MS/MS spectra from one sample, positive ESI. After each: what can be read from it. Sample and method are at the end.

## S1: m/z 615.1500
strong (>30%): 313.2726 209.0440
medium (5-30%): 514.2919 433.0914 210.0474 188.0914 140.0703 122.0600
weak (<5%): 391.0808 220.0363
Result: Low-mass fragments fit 140.0703 C7H10NO2+, 122.0600 C7H8NO+. It comes off at 49.1 min.

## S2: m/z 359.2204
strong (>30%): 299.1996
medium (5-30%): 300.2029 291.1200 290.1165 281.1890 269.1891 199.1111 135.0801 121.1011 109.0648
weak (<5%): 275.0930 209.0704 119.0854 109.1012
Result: Low-mass fragments fit 135.0801 C9H11O+, 109.0648 C7H9O+. It comes off at 49.1 min.

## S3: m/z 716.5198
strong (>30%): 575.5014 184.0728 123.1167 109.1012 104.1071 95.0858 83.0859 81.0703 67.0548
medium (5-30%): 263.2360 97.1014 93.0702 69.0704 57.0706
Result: Low-mass fragments fit 123.1167 C9H15+, 109.1012 C8H13+, 104.1071 C5H14NO+, 97.1014 C7H13+, 95.0858 C7H11+, 93.0702 C7H9+. It comes off at 49.1 min.

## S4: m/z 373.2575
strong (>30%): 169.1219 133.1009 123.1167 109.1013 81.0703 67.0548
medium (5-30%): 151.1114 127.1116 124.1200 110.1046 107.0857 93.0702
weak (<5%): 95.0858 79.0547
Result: Low-mass fragments fit 169.1219 C10H17O2+, 151.1114 C10H15O+, 133.1009 C10H13+, 127.1116 C8H15O+, 123.1167 C9H15+, 109.1013 C8H13+, 107.0857 C8H11+, 93.0702 C7H9+. It comes off at 49.1 min.

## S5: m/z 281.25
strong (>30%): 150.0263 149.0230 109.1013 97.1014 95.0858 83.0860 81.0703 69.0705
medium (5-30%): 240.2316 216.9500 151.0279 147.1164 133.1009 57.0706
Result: Unassigned. It comes off at 49.1 min.

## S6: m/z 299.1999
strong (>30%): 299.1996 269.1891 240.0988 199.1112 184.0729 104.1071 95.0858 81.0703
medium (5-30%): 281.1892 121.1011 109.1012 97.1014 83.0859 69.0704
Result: Low-mass fragments fit 109.1012 C8H13+, 104.1071 C5H14NO+, 97.1014 C7H13+, 95.0858 C7H11+. It comes off at 49.1 min.

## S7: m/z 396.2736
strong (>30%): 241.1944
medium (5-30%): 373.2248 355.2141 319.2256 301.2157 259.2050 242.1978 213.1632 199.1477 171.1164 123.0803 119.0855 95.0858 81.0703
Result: Low-mass fragments fit 171.1164 C13H15+, 123.0803 C8H11O+, 119.0855 C9H11+, 95.0858 C7H11+. It comes off at 49.1 min.

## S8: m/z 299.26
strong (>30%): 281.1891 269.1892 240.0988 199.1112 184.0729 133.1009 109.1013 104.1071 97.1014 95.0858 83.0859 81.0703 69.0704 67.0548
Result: Low-mass fragments fit 109.1013 C8H13+, 97.1014 C7H13+, 95.0858 C7H11+. It comes off at 49.2 min.

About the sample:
Sample origin: Aspergillus wentii
Mass spectrometer: Q Exactive
Study design: Fungal artificial chromosome mass spectrometry (FAC-MS) study in which Aspergillus species extracts are used to detect metabolites from heterologously expressed biosynthetic gene clusters. Runs cover A. aculeatus, A. terreus and A. wentii, four each.
Data set: FAC-MS A terreus
Repository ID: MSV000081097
